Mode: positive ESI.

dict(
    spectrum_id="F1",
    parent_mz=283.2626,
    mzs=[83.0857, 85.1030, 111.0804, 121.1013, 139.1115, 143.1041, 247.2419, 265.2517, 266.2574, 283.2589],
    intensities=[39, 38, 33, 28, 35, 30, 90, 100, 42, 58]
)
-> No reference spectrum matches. No formula scored well. Neutral losses: H2O to 265.2517, 2 H2O to 247.2419. By mass alone: 83.0857 C6H11+. Elutes at 508 s.

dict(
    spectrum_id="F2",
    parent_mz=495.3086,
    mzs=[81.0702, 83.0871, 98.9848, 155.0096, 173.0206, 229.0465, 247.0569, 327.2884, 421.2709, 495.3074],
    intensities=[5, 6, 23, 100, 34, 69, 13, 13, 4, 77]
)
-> Probably LPG O-18:2, C24H47O8P, as [M+H]+. (p = 0.75). Elutes at 517 s.
Peak formulas, by exact mass: m/z 81.0702 C6H9+; m/z 98.9848 H4O4P+; m/z 155.0096 C3H8O5P+; m/z 173.0206 C3H10O6P+; m/z 229.0465 C6H14O7P+; m/z 247.0569 C6H16O8P+; m/z 327.2884 C20H39O3+; m/z 495.3074 precursor

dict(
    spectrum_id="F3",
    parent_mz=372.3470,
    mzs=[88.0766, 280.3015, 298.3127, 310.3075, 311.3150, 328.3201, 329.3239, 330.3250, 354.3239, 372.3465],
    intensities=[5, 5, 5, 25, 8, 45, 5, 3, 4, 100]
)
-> The ion is C22H46NO3+. This scan alone may not settle the call. Elutes at 492 s.

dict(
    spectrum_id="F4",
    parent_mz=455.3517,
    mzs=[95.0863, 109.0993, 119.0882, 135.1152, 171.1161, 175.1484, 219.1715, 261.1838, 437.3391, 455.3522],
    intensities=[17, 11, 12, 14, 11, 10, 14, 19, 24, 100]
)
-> Tentative composition C30H47O3+. This scan alone may not settle the call. Elutes at 482 s.

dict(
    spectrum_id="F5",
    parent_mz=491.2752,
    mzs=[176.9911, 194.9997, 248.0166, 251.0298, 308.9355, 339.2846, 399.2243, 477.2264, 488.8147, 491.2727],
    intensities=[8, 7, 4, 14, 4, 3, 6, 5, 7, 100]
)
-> Tentative composition C22H45NaO8P+. This ion alone may not settle the call. Elutes at 502 s.

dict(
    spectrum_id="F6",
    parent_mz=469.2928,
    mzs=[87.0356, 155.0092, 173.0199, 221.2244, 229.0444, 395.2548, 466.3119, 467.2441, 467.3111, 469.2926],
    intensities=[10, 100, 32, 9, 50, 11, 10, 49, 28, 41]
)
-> Tentatively the lipid LPG O-16:1 (C22H45O8P, [M+H]+). (p = 0.58). Elutes at 510 s.
Peak formulas, by exact mass: m/z 155.0092 C3H8O5P+; m/z 173.0199 C3H10O6P+; m/z 221.2244 C16H29+; m/z 395.2548 C19H40O6P+ (C3H6O2 lost); m/z 469.2926 precursor

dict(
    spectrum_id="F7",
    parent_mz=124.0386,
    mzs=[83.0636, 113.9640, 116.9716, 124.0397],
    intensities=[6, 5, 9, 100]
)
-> Tentative composition C6H6NO2+. This scan alone may not settle the call. Elutes at 485 s.

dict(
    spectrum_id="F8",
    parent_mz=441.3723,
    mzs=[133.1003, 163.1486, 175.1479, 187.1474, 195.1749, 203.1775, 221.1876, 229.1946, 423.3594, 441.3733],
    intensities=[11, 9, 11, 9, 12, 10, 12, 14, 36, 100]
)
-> [M+H]+ of C30H48O2; a weak lead is Soyaspongenol C, CC1(C)C=CC2(C)CCC3(C)C(=CCC4C5(C)CCC(O)C(C)(CO)C5CCC43C)C2C1 or something close to it. Likely class: Prenol lipids. (p = 0.57). Elutes at 501 s.
Peak formulas, by exact mass: m/z 133.1003 C10H13+; m/z 163.1486 C12H19+; m/z 175.1479 C13H19+; m/z 187.1474 C14H19+; m/z 195.1749 C13H23O+; m/z 229.1946 C17H25+; m/z 423.3594 C30H47O+ (H2O lost); m/z 441.3733 precursor
Ranked candidates for C30H48O2 [M+H]+: Soyaspongenol C, CC1(C)C=CC2(C)CCC3(C)C(=CCC4C5(C)CCC(O)C(C)(CO)C5CCC43C)C2C1, p=27%; CC1(C)CCC23CCC4(C)C(CCC5C6(C)CC(=O)CC(C)(C)C6CCC54C)C2C1OC3, p=11%; allobetulone, CC1(C)CCC23CCC4(C)C(CCC5C6(C)CCC(=O)C(C)(C)C6CCC54C)C2C1OC3, p=8%; something else, p=54%

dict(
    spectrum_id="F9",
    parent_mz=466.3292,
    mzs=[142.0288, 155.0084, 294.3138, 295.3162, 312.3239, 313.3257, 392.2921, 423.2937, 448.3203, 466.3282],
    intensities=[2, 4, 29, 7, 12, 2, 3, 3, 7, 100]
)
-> Ion C23H49NO6P+, likely [M+H]+ of C23H48NO6P; structure open. (p = 0.96). Elutes at 520 s.
Peak formulas, by exact mass: m/z 294.3138 C20H40N+; m/z 312.3239 C20H42NO+; m/z 392.2921 C20H43NO4P+ (C3H6O2 lost); m/z 448.3203 C23H47NO5P+ (H2O lost); m/z 466.3282 precursor

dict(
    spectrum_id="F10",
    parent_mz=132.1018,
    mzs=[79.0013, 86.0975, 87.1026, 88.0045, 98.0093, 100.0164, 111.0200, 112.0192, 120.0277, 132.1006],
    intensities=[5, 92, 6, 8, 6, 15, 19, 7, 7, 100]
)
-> The ion is C6H14NO2+. This scan alone may not settle the call. Elutes at 481 s.

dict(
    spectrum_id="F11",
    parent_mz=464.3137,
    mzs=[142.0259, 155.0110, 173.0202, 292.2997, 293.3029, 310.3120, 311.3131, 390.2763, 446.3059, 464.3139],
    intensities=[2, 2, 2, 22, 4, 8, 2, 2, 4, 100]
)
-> Tentatively the lipid LPE O-18:2 (C23H46NO6P, [M+H]+). (p = 0.55). Elutes at 478 s.
Peak formulas, by exact mass: m/z 142.0259 C2H9NO4P+; m/z 155.0110 C3H8O5P+; m/z 173.0202 C3H10O6P+; m/z 292.2997 C20H38N+; m/z 390.2763 C20H41NO4P+ (C3H6O2 lost); m/z 464.3139 precursor

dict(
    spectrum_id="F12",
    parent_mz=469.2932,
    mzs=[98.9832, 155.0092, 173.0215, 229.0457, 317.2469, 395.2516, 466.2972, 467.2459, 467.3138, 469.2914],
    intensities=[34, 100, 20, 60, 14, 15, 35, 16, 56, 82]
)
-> Tentatively the lipid LPG O-16:1 (C22H45O8P, [M+H]+). This scan alone may not settle the call. (p = 0.54). Elutes at 509 s.
Peak formulas, by exact mass: m/z 98.9832 H4O4P+; m/z 155.0092 C3H8O5P+; m/z 173.0215 C3H10O6P+; m/z 229.0457 C6H14O7P+; m/z 317.2469 C21H33O2+; m/z 469.2914 precursor

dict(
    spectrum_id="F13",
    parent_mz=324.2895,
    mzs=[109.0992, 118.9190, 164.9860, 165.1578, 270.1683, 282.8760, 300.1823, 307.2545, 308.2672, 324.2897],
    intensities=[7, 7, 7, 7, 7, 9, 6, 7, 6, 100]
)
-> Tentative composition C20H38NO2+. Elutes at 512 s.

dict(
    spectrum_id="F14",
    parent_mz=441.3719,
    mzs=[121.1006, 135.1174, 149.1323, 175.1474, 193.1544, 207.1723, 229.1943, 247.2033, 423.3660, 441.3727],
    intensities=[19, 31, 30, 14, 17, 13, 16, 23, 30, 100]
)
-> The ion is C30H49O2+. Elutes at 492 s.

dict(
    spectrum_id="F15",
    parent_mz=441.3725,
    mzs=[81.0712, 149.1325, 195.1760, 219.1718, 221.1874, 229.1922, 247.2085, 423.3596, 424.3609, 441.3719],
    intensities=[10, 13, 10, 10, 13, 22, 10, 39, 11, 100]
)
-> Ion C30H49O2+, likely [M+H]+ of C30H48O2; structure open. Elutes at 502 s.

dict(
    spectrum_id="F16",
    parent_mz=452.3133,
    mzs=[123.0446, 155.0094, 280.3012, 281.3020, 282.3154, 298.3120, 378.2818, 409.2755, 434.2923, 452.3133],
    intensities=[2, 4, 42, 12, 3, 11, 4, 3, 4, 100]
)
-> Probably LPE O-17:1, C22H46NO6P, as [M+H]+. (p = 0.73). Elutes at 492 s.
Peak formulas, by exact mass: m/z 123.0446 C7H7O2+; m/z 155.0094 C3H8O5P+; m/z 280.3012 C19H38N+; m/z 282.3154 C19H40N+; m/z 452.3133 precursor

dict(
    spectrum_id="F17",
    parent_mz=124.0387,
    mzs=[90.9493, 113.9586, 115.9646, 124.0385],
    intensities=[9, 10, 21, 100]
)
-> Tentative composition C6H6NO2+. This scan alone may not settle the call. Elutes at 521 s.

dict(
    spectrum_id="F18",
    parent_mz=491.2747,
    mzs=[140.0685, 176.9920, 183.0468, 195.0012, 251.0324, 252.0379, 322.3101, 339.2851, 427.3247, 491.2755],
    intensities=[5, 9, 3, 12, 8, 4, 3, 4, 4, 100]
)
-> Tentative composition C22H45NaO8P+. This ion alone may not settle the call. Elutes at 505 s.

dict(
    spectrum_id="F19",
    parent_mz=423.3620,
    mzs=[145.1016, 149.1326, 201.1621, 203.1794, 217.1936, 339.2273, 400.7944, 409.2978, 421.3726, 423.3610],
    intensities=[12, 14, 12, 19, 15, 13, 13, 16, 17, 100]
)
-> Tentative composition C30H47O+. Elutes at 510 s.

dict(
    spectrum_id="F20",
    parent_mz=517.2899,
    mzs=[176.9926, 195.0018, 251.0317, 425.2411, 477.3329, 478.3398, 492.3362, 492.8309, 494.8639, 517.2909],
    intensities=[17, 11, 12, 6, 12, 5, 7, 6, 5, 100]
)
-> Tentative composition C24H47NaO8P+. Elutes at 516 s.

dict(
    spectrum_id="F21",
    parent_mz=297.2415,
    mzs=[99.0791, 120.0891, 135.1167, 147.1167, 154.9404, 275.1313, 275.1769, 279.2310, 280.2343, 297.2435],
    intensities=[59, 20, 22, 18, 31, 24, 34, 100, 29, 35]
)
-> Tentatively the lipid FA 18:2;O (C18H32O3, [M+H]+). Some main peaks are unassigned, so the spectrum may be mixed. Elutes at 497 s.

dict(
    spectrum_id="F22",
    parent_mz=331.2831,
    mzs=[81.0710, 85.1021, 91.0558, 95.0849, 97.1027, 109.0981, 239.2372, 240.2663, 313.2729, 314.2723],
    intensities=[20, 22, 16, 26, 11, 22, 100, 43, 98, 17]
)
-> Ion C19H39O4+, likely [M+H]+ of C19H38O4; structure open. (p = 0.83). Elutes at 490 s.
Peak formulas, by exact mass: m/z 85.1021 C6H13+; m/z 95.0849 C7H11+; m/z 239.2372 C16H31O+ (C3H8O3 lost); m/z 313.2729 C19H37O3+ (H2O lost)

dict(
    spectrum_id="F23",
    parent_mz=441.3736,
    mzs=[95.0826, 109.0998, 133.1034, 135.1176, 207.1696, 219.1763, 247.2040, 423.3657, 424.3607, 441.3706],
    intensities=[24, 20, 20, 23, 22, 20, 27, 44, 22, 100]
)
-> The ion is C30H49O2+. Elutes at 493 s.

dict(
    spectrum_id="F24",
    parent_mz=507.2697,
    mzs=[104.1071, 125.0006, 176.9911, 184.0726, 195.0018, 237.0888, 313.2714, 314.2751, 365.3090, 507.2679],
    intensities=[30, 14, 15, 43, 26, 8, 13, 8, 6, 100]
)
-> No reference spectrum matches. No formula scored well. By mass alone: 104.1071 C5H14NO+. Elutes at 481 s.

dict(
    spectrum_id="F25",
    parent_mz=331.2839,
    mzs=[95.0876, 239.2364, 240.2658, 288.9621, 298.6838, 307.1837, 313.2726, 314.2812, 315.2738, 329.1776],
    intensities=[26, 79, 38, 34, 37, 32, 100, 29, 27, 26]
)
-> Tentatively the lipid MG 16:0 (C19H38O4, [M+H]+). Some main peaks are unassigned, so the spectrum may be mixed. Elutes at 493 s.

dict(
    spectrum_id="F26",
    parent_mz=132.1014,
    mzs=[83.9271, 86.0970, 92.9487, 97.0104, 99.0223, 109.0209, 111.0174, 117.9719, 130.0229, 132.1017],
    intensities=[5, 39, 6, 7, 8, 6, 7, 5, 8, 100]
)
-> [M+H]+ of C6H13NO2; a weak lead is Leucine, CC(C)CC(N)C(=O)O or something close to it. Elutes at 487 s.

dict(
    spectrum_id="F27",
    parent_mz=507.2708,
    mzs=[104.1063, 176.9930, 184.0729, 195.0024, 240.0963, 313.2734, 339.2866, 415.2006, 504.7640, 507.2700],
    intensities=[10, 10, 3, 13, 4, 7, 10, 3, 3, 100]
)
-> Probably LPG 16:0, C22H45O9P, as [M+Na]+. This scan alone may not settle the call. (p = 0.72). Elutes at 484 s.
Peak formulas, by exact mass: m/z 176.9930 C3H7NaO5P+; m/z 184.0729 C9H12O4+•; m/z 195.0024 C3H9NaO6P+; m/z 313.2734 C19H37O3+; m/z 507.2700 precursor

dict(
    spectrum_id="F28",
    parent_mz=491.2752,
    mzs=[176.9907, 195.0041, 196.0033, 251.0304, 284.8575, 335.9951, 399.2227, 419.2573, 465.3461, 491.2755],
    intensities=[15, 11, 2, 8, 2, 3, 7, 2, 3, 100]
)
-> Tentative composition C22H45NaO8P+. This ion alone may not settle the call. Elutes at 504 s.

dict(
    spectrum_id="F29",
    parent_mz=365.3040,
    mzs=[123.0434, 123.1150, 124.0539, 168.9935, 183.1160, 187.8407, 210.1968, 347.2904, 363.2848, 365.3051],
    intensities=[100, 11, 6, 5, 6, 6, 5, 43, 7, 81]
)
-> Ion C23H41O3+, likely [M+H]+ of C23H40O3; structure open. This scan alone may not settle the call. (p = 0.92). Elutes at 527 s.
Peak formulas, by exact mass: m/z 123.0434 C7H7O2+; m/z 183.1160 C14H15+; m/z 365.3051 precursor

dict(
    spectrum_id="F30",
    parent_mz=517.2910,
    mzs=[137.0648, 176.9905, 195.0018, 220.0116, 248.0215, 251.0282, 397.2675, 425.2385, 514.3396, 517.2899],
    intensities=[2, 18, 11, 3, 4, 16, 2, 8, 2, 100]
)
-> Tentative composition C24H47NaO8P+. This scan alone may not settle the call. Elutes at 518 s.

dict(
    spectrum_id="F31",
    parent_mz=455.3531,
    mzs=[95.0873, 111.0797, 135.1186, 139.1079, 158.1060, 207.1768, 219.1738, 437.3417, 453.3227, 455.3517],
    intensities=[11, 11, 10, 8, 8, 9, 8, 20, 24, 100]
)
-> Tentative composition C30H47O3+. Elutes at 483 s.

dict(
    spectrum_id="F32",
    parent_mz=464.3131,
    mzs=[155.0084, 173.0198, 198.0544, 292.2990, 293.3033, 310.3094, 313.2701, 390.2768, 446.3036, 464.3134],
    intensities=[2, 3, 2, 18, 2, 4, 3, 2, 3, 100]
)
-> Tentatively the lipid LPE O-18:2 (C23H46NO6P, [M+H]+). (p = 0.54). Elutes at 479 s.
Peak formulas, by exact mass: m/z 173.0198 C3H10O6P+; m/z 292.2990 C20H38N+; m/z 310.3094 C20H40NO+; m/z 390.2768 C20H41NO4P+ (C3H6O2 lost); m/z 446.3036 C23H45NO5P+ (H2O lost); m/z 464.3134 precursor

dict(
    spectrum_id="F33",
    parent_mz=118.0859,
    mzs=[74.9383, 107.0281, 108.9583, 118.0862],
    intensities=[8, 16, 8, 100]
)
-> The ion is C5H12NO2+. Elutes at 509 s.

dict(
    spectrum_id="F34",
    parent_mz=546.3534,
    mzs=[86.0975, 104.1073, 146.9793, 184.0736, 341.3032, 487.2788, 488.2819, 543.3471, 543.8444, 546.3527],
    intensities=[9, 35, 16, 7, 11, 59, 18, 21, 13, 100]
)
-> Tentatively the lipid LPC 18:0 (C26H54NO7P, [M+Na]+). (p = 0.52). Elutes at 505 s.
Peak formulas, by exact mass: m/z 104.1073 C5H14NO+; m/z 341.3032 C21H41O3+; m/z 487.2788 C23H45NaO7P+ (C3H9N lost); m/z 546.3527 precursor

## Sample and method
Organism or sample type: Mus musculus
Acquired on: maXis
Preparation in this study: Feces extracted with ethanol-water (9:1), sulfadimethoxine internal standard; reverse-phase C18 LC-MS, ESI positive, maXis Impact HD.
This injection: material: feces; genotype: wild type; strain: C57Bl/6; treatment: normal chow diet; time: 6 months; extract: ethanol-water (9:1); method: reverse phase C18, ESI positive, maXis Impact HD; health: NASH, lean; antibiotics: none
Data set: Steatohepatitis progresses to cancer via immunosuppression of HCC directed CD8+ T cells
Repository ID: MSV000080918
